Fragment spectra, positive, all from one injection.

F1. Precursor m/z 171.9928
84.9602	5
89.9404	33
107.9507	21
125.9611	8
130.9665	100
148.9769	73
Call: Likely inorganic or metal-containing ion. Confidence 0.80. tR 120 s.

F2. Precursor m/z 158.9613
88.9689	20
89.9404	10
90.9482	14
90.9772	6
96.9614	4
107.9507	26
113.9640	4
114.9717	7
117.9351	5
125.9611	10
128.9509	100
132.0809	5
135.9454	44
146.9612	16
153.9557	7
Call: Likely inorganic or metal-containing ion. Confidence 0.80. tR 123 s.

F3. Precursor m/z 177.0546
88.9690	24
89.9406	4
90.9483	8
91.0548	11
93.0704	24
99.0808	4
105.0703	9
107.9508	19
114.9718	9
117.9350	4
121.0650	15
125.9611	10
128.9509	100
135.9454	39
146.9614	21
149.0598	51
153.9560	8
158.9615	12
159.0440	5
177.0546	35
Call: Ion formula probably C10H9O3+. Much of the strong signal is not assigned to this ion. tR 129 s.

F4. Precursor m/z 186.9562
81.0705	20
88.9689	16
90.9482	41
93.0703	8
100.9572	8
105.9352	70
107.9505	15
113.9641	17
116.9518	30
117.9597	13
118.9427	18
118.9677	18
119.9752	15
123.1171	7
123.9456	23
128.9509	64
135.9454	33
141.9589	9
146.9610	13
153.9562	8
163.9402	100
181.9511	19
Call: Likely inorganic or metal-containing ion. Confidence 0.80. tR 130 s.

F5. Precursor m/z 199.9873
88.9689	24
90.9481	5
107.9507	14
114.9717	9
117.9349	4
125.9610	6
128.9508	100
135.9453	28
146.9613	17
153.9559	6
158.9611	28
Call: Likely inorganic or metal-containing ion. Confidence 0.80. tR 141 s.

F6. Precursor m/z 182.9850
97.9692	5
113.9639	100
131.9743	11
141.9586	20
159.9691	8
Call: Likely inorganic or metal-containing ion. Confidence 0.80. tR 143 s.

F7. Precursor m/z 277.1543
84.9605	5
85.0292	5	C4H5O2+ (loss of C11H16N2O)
130.0500	30	C5H8NO3+ (loss of C10H13N)
148.1120	100	C10H14N+ (loss of C5H7NO3)
212.9462	7
260.1277	8	C15H18NO3+ (loss of NH3)
277.1548	32	C15H21N2O3+ (precursor)
Call: Ion C15H21N2O3+, likely [M+H]+ of C15H20N2O3; structure open. Class: Carboxylic acids and derivatives. Confidence 0.86. tR 145 s.
Candidates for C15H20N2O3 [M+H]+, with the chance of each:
- NC(CCC(=O)Nc1cccc2c1CCCC2)C(=O)O (in silico) 13%
- NC(CCC(=O)Nc1ccc2c(c1)CCCC2)C(=O)O (in silico) 4%
- none of these 83%

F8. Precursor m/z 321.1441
108.0812	4	C7H10N+
138.0549	12	C7H8NO2+ (loss of C9H13NO3)
156.0654	8	C7H10NO3+ (loss of C9H11NO2)
166.0864	7	C9H12NO2+ (loss of C7H9NO3)
206.0843	17	C14H10N2+•
211.1231	8	C14H15N2+ (loss of C2H6O5)
221.1077	14	C15H13N2+ (loss of CH8O5)
224.0950	6
227.0823	4	C13H11N2O2+ (loss of C3H10O3)
229.1335	5	C14H17N2O+ (loss of C2H4O4)
238.1100	5
239.1181	36	C15H15N2O+ (loss of CH6O4)
257.1279	15	C15H17N2O2+ (loss of CH2O2 + H2O)
258.1112	6
267.1124	96	C16H15N2O2+ (loss of 3 H2O)
275.1397	7	C15H19N2O3+ (loss of CH2O2)
276.1240	8	C15H18NO4+ (loss of CH3NO)
285.1232	100	C16H17N2O3+ (loss of 2 H2O)
293.0909	5
303.1335	44	C16H19N2O4+ (loss of H2O)
304.1185	8	C16H18NO5+ (loss of NH3)
321.1458	7	C16H21N2O5+ (precursor)
Call: Tentatively Cc1ncc(CO)c(Cc2nc(C)c(O)c(CO)c2CO)c1O or a related isomer (C16H20N2O5, [M+H]+). Class: Pyridines and derivatives. Confidence 0.51. tR 146 s.
Candidates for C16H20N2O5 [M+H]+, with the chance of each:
- Cc1ncc(CO)c(Cc2nc(C)c(O)c(CO)c2CO)c1O 32%
- Cc1ncc(CO)c(CO)c1Oc1c(C)ncc(CO)c1CO 5%
- Cc1ncc(Cc2nc(C)c(O)c(CO)c2CO)c(CO)c1O 4%
- none of these 59%

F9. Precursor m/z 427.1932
185.0415	12	C6H10NaO5+
203.0528	32	C6H12NaO6+
215.0313	40
219.0633	9	C10H12NaO4+
229.0471	7
233.0415	19
247.0573	36
265.0688	20	C11H14NaO6+ (loss of C8H18O3)
281.0993	62	C12H18NaO6+ (loss of C7H14O3)
395.0936	13
397.1828	86	C18H30NaO8+ (loss of CH2O)
409.1485	4
427.1924	100	C19H32NaO9+ (precursor)
Call: Ion formula probably C19H32NaO9+. A better scan would help confirm this. Confidence 0.69. tR 146 s.

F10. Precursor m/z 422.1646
91.0547	8	C7H7+
119.0493	14	C8H7O+
147.0440	49	C9H7O2+
151.0752	7	C9H11O2+
165.0545	15	C9H9O3+
175.0389	54	C10H7O3+
189.0545	100	C11H9O3+
193.0495	13	C10H9O4+
207.0651	44	C11H11O4+
207.0998	7
225.0756	19	C11H13O5+ (loss of C6H15NO6)
Call: Tentatively gardenoside, COC(=O)C1=COC(OC2OC(CO)C(O)C(O)C2O)C2C1C=CC2(O)CO or a related isomer (C17H24O11, [M+NH4]+). Class: Prenol lipids. Confidence 0.57. tR 149 s.
Candidates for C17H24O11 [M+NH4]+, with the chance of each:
- Feretoside, COC(=O)C1=COC(OC2OC(CO)C(O)C(O)C2O)C2C(CO)=CC(O)C12 30%
- gardenoside, COC(=O)C1=COC(OC2OC(CO)C(O)C(O)C2O)C2C1C=CC2(O)CO 30%
- Theviridoside, COC(=O)C1=COC(OC2OC(CO)C(O)C(O)C2O)C2C(CO)=CCC12O 12%
- none of these 28%

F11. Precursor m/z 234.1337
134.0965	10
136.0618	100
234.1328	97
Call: Fragments with one fitting formula: 136.0618 C5H6N5+. tR 151 s.

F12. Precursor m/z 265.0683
121.0287	4	C7H5O2+ (loss of C4H9NaO4)
122.0718	9
215.0312	33
219.0629	4	C10H12NaO4+ (loss of CH2O2)
229.0468	23
247.0575	100	C11H12NaO5+ (loss of H2O)
247.1440	5
265.0678	28	C11H14NaO6+ (precursor)
Call: Ion formula probably C11H14NaO6+. Confidence 0.68. tR 152 s.
Candidates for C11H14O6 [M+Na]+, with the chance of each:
- COC(=O)C1=COC(O)C2C(CO)=CCC12O (in silico) 11%
- COC(=O)C1=COC(O)=C2C(C)(O)CCC12O 6%
- COC(=O)C1=COC(O)C2C(C)=CC(O)C12O 6%
- COC(=O)C1=COC(O)C2C1C=CC2(O)CO 5%
- none of these 72%

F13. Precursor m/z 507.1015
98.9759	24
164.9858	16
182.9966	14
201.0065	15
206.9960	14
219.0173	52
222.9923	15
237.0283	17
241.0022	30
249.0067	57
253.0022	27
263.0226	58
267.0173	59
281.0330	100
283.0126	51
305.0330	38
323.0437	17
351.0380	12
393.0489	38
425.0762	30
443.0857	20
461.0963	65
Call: Mass differences fit CH2O2 to 461.0963, CH2O2 + H2O to 443.0857, C12H20O10 to 182.9966. tR 157 s.

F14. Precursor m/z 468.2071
79.0547	11	C6H7+
81.0704	9	C6H9+
93.0704	29	C7H9+
95.0860	7	C7H11+
97.0290	7	C5H5O2+
105.0186	7	C3H5O4+
109.0651	13	C7H9O+
109.1016	6	C8H13+
121.1013	60	C9H13+
127.0389	10	C6H7O3+
137.0595	13	C8H9O2+
139.1116	12	C9H15O+
147.0443	8	C9H7O2+
165.0546	38	C9H9O3+
167.1067	35	C10H15O2+
175.0388	56	C10H7O3+
185.1178	8	C10H17O3+
193.0495	100	C10H9O4+
207.0651	22	C11H11O4+
211.0601	12	C10H11O5+
225.0756	60	C11H13O5+
243.0864	31	C11H15O6+
Call: Ion C19H34NO12+, likely [M+NH4]+ of C19H30O12; structure open. Confidence 0.78. tR 157 s.

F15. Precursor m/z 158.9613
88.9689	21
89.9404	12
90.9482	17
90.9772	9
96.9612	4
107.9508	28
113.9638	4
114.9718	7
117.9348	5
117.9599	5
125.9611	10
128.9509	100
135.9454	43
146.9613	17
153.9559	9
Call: Likely inorganic or metal-containing ion. Confidence 0.80. tR 158 s.

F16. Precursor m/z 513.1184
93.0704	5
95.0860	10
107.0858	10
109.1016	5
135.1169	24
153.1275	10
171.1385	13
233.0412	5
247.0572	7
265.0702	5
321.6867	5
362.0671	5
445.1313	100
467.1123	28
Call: Fragments with one fitting formula: 171.1385 C10H19O2+, 153.1275 C10H17O+, 135.1169 C10H15+, 107.0858 C8H11+, 95.0860 C7H11+. tR 158 s.

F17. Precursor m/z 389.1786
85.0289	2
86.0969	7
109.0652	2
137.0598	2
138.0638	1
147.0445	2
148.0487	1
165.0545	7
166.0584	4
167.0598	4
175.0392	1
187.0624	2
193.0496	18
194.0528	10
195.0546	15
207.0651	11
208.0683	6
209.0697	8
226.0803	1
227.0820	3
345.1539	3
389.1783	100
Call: Fragments with one fitting formula: 137.0598 C8H9O2+, 109.0652 C7H9O+, 86.0969 C5H12N+, 85.0289 C4H5O2+. tR 159 s.

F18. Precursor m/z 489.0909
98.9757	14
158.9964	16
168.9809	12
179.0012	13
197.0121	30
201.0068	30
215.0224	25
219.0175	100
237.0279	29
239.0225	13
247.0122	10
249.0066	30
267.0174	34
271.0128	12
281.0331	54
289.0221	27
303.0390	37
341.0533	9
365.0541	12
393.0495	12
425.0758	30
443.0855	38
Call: Likely metal adduct ion. Confidence 0.58. tR 160 s.

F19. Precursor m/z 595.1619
191.0313	13	C8H8NaO4+
215.0315	13	C10H8NaO4+
233.0424	4	C10H10NaO5+
427.1209	100	C17H24NaO11+ (loss of C8H8O4)
Call: Ion C25H32NaO15+, likely [M+Na]+ of C25H32O15; structure open. Confidence 0.79. tR 160 s.

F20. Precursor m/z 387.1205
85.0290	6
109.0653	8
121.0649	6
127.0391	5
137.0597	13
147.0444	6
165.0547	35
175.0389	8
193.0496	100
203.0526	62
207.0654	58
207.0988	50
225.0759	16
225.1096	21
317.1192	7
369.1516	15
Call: Fragments with one fitting formula: 137.0597 C8H9O2+, 121.0649 C8H9O+, 109.0653 C7H9O+. tR 162 s.

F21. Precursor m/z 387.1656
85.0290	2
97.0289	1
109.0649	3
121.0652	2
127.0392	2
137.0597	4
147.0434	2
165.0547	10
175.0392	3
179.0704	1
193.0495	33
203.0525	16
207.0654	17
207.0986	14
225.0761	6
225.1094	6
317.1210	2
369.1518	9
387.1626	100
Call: Fragments with one fitting formula: 127.0392 C6H7O3+, 121.0652 C8H9O+, 109.0649 C7H9O+. tR 162 s.

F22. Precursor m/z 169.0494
111.0079	7	C5H3O3+ (loss of C3H6O)
126.0312	15	C6H6O3+•
141.0545	100	C7H9O3+ (loss of CO)
169.0494	66	C8H9O4+ (precursor)
Call: [M+H]+ of C8H8O4; best candidate, uncertain: 2,6-Dimethoxyquinone, COC1=CC(=O)C=C(OC)C1=O. Class: Organooxygen compounds. Confidence 0.66. tR 163 s.
Candidates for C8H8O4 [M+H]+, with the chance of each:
- 2,6-Dimethoxyquinone, COC1=CC(=O)C=C(OC)C1=O 66%
- 2,5-Dimethoxy-1,4-benzoquinone, COC1=CC(=O)C(OC)=CC1=O 8%
- 4,5-dimethoxycyclohexa-3,5-diene-1,2-dione, COC1=CC(=O)C(=O)C=C1OC 7%
- 3,5-dimethoxycyclohexa-3,5-diene-1,2-dione, COC1=CC(=O)C(=O)C(OC)=C1 3%
- none of these 16%

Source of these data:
Source: Stachytarpheta cayennensis
Mass spectrometer: Q Exactive
Run details: latitude and longitude as deposited: 21.63 N, 158.05 W; extract: methanol-water (4:1); material: plant; method: C18 reverse phase, positive mode, Q Exactive
Dataset: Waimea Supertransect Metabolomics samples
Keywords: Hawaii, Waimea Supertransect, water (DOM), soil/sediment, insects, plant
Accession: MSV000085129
